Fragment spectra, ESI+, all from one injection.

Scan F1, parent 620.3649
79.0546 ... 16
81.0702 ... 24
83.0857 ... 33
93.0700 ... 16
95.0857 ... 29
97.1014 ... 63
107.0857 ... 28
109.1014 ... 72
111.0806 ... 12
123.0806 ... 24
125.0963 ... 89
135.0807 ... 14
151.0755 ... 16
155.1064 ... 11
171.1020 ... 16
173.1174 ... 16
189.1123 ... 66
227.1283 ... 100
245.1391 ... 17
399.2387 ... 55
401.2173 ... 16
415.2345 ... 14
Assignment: Assigned ions: 399.2387 C21H35O7+, 227.1283 C12H19O4+, 189.1123 C9H17O4+, 109.1014 C8H13+, 97.1014 C7H13+, 83.0857 C6H11+. Best ion formula, uncertain: C30H54NO12+. It comes off at 5.4 min.

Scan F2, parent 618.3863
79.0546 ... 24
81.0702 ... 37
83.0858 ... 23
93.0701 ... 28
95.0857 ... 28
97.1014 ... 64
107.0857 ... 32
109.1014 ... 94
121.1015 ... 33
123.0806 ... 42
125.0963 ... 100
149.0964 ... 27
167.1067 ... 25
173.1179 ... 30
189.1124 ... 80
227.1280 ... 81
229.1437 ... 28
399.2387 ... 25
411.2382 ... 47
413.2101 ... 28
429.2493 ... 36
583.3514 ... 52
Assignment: Assigned ions: 227.1280 C12H19O4+, 109.1014 C8H13+. Best ion formula, uncertain: C31H56NO11+. It comes off at 5.6 min.

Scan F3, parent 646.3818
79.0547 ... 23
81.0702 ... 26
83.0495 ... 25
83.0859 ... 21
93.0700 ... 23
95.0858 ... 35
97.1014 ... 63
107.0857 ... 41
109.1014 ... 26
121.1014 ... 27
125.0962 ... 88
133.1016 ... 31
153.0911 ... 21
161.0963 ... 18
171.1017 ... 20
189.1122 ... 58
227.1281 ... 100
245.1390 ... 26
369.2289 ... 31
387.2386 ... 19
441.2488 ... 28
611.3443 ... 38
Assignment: Best ion formula, uncertain: C32H56NO12+. Another ion of the same compound would help confirm this. It comes off at 5.3 min.

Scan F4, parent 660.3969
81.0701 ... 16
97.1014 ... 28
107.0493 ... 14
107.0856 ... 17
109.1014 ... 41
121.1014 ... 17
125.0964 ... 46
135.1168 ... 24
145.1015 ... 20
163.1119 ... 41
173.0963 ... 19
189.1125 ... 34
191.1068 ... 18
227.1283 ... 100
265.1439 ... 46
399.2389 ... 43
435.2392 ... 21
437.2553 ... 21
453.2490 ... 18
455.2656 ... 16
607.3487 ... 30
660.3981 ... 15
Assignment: Fragment formulas: 399.2389 C21H35O7+, 265.1439 C15H21O4+, 227.1283 C12H19O4+, 163.1119 C11H15O+. Best ion formula, uncertain: C33H58NO12+. It comes off at 5.4 min.

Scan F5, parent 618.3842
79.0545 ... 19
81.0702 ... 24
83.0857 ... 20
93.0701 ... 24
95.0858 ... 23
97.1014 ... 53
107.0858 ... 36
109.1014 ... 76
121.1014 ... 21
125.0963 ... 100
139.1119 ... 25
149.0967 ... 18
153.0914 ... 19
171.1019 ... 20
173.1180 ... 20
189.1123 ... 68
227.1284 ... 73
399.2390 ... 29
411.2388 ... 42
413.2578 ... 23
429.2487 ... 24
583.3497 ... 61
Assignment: Assigned ions: 227.1284 C12H19O4+, 189.1123 C9H17O4+, 109.1014 C8H13+. Best ion formula, uncertain: C31H56NO11+. It comes off at 5.5 min.

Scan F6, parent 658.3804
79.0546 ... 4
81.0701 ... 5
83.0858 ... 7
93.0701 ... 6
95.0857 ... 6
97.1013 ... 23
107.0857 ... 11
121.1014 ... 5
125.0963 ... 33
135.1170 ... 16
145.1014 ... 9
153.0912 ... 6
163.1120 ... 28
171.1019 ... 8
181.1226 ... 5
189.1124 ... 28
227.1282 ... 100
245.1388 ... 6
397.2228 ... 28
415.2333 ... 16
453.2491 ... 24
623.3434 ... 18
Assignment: Likely formula C33H52O12 ([M+NH4]+, ion C33H56NO12+). This scan alone may not settle the call. It comes off at 5.6 min.

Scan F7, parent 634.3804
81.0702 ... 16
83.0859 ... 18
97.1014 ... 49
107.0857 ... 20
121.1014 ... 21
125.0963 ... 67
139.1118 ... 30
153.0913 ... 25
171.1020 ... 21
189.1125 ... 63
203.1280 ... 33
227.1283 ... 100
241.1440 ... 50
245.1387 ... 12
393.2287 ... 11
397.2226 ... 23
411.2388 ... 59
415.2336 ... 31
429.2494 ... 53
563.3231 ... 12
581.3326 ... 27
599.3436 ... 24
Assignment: Peaks explained: 429.2494 C22H37O8+, 411.2388 C22H35O7+, 227.1283 C12H19O4+, 189.1125 C9H17O4+. Best ion formula, uncertain: C31H56NO12+. It comes off at 5.4 min.

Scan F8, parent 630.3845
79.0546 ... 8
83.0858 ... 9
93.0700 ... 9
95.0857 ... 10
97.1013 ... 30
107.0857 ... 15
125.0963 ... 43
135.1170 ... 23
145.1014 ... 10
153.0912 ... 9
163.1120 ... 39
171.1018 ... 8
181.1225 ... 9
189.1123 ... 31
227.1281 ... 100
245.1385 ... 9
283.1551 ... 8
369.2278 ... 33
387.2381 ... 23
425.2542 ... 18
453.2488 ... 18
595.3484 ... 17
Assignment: Fragments: 369.2278 C20H33O6+, 227.1281 C12H19O4+, 189.1123 C9H17O4+, 163.1120 C11H15O+. Likely formula C32H52O11 ([M+NH4]+, ion C32H56NO11+). It comes off at 5.5 min.

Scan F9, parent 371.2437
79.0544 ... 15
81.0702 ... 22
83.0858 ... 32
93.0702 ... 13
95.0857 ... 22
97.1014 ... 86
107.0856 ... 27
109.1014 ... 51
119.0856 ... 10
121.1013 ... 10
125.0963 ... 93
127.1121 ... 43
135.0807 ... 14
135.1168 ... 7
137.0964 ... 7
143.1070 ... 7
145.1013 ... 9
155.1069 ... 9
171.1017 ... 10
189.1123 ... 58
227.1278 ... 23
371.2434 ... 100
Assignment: Fragments: 189.1123 C9H17O4+, 97.1014 C7H13+. Likely formula C20H34O6 ([M+H]+, ion C20H35O6+). It comes off at 5.6 min.

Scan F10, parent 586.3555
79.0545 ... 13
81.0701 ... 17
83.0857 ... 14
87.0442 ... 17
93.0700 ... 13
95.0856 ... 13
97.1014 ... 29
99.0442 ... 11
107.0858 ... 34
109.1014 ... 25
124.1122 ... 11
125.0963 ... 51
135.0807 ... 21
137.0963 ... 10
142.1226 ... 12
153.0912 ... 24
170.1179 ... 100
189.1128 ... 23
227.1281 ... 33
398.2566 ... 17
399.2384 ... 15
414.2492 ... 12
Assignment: Best ion formula, uncertain: C28H53NNaO10+. Another ion of the same compound would help confirm this. It comes off at 5.3 min.

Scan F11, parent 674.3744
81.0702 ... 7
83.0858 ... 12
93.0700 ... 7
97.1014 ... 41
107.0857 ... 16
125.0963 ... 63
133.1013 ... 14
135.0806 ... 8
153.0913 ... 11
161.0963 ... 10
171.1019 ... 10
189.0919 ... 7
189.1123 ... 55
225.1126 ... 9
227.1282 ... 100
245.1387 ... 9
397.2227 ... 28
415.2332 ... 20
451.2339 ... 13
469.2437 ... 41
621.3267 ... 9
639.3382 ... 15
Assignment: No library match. Ranked ion formulas (unconfirmed): C33H56NO13+ (100% of fragment height). Losses from the precursor: H2O + NH3 to 639.3382. Fragments with one fitting formula: 171.1019 C9H15O3+, 133.1013 C10H13+, 107.0857 C8H11+, 97.1014 C7H13+, 83.0858 C6H11+. It comes off at 5.3 min.

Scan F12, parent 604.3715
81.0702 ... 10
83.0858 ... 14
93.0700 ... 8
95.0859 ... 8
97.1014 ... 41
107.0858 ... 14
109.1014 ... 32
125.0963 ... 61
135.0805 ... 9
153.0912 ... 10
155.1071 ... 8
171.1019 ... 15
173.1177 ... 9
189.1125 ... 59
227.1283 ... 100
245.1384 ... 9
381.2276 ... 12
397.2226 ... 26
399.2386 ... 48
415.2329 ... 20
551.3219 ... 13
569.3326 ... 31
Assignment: Main product ions: 399.2386 C21H35O7+, 227.1283 C12H19O4+, 189.1125 C9H17O4+. Best ion formula, uncertain: C30H54NO11+. It comes off at 5.5 min.

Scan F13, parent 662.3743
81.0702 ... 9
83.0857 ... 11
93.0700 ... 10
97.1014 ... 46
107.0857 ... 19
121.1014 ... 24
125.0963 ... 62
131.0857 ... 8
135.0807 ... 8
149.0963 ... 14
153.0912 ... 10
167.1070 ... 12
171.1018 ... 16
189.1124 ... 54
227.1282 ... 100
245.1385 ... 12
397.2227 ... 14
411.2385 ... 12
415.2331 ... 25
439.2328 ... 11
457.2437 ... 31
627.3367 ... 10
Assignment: Best ion formula, uncertain: C32H56NO13+. This scan alone may not settle the call. It comes off at 5.3 min.

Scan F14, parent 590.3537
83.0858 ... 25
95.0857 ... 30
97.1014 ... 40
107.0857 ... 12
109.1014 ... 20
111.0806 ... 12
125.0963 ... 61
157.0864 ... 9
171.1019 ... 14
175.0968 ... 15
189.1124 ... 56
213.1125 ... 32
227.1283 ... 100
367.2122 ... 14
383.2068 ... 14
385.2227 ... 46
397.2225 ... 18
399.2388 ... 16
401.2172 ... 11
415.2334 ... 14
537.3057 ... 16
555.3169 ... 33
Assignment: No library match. Ranked ion formulas (unconfirmed): C29H52NO11+ (100% of fragment height). Under C29H52NO11+: peaks explained: 385.2227 C20H33O7+, 227.1283 C12H19O4+, 189.1124 C9H17O4+, 97.1014 C7H13+. Losses from the precursor: H2O + NH3 to 555.3169. It comes off at 5.4 min.

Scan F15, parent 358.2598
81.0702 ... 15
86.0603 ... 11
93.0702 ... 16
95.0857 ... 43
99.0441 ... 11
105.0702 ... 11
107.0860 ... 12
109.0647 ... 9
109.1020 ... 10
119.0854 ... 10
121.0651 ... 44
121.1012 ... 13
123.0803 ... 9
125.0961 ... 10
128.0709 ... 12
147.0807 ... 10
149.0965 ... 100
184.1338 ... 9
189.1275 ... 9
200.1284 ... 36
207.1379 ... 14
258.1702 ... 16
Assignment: Best ion formula, uncertain: C19H36NO5+. Another ion of the same compound would help confirm this. It comes off at 5.4 min.

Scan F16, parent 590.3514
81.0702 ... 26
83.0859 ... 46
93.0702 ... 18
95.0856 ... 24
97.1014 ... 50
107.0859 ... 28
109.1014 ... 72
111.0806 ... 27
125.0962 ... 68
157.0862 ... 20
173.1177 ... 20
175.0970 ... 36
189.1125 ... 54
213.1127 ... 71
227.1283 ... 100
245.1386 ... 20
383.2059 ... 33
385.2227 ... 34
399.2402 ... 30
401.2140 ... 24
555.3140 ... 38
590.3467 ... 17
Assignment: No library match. No confident formula. Losses from the precursor: H2O + NH3 to 555.3140. Fragments with one fitting formula: 111.0806 C7H11O+, 109.1014 C8H13+, 107.0859 C8H11+, 97.1014 C7H13+, 83.0859 C6H11+. It comes off at 5.4 min.

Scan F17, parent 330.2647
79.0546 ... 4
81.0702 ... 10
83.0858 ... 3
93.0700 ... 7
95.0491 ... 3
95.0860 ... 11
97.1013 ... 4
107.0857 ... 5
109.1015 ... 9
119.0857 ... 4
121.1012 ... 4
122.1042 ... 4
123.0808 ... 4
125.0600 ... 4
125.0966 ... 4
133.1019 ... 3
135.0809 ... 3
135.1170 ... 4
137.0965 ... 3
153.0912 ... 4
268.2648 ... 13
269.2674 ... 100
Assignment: Peaks explained: 268.2648 C17H34NO+, 95.0860 C7H11+. Likely formula C18H32O4 ([M+NH4]+, ion C18H36NO4+). Some main peaks are unassigned, so the spectrum may be mixed. It comes off at 5.4 min.

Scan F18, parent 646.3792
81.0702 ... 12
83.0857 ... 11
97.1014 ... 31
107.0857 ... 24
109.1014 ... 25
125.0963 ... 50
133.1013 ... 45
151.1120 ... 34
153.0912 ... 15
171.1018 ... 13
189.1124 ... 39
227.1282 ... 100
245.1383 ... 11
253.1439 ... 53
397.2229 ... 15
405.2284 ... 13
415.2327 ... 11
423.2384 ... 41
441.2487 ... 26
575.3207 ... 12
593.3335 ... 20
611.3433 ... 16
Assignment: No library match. Ranked ion formulas (unconfirmed): C32H56NO12+ (96% of fragment height). Losses from the precursor: H2O + NH3 to 611.3433. Fragments with one fitting formula: 151.1120 C10H15O+, 133.1013 C10H13+, 109.1014 C8H13+, 107.0857 C8H11+, 97.1014 C7H13+. It comes off at 5.5 min.

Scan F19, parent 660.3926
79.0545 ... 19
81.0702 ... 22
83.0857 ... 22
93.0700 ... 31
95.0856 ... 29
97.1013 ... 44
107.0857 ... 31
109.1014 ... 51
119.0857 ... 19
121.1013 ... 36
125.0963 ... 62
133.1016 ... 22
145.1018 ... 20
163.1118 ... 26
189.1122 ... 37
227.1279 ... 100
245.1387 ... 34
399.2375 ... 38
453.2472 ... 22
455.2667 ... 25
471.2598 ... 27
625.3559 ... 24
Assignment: Main product ions: 399.2375 C21H35O7+, 245.1387 C12H21O5+, 227.1279 C12H19O4+, 189.1122 C9H17O4+, 109.1014 C8H13+, 97.1013 C7H13+. Best ion formula, uncertain: C33H58NO12+. It comes off at 5.5 min.

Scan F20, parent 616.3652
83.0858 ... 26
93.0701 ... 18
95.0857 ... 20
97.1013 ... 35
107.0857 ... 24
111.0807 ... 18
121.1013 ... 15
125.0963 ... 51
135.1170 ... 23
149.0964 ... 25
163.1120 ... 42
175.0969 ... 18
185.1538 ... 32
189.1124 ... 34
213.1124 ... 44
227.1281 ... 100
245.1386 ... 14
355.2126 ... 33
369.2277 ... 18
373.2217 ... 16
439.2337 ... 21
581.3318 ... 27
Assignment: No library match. No confident formula. Fragments with one fitting formula: 163.1120 C11H15O+, 149.0964 C10H13O+, 107.0857 C8H11+, 97.1013 C7H13+, 83.0858 C6H11+. It comes off at 5.3 min.

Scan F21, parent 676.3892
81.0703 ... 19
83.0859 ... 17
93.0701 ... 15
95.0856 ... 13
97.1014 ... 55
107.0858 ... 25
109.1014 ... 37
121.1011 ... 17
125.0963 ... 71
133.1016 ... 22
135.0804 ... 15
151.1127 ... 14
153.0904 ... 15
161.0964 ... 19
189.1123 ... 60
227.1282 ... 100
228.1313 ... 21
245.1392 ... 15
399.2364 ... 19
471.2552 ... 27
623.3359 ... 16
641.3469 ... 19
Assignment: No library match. No confident formula. Fragments with one fitting formula: 133.1016 C10H13+, 109.1014 C8H13+, 107.0858 C8H11+, 97.1014 C7H13+, 81.0703 C6H9+. It comes off at 5.3 min.

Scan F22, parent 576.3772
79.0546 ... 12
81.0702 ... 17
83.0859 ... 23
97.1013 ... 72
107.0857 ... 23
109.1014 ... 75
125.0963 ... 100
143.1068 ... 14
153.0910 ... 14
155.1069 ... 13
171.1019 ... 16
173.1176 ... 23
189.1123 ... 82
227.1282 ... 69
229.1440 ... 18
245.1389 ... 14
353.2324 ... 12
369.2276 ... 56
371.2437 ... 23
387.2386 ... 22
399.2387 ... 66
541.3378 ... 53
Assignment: Fragment formulas: 189.1123 C9H17O4+, 109.1014 C8H13+. Best ion formula, uncertain: C29H54NO10+. It comes off at 5.4 min.

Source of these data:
Study organism: Homo sapiens
MS platform: Q Exactive
Sample: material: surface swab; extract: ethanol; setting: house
Project: Homechem LCMS data
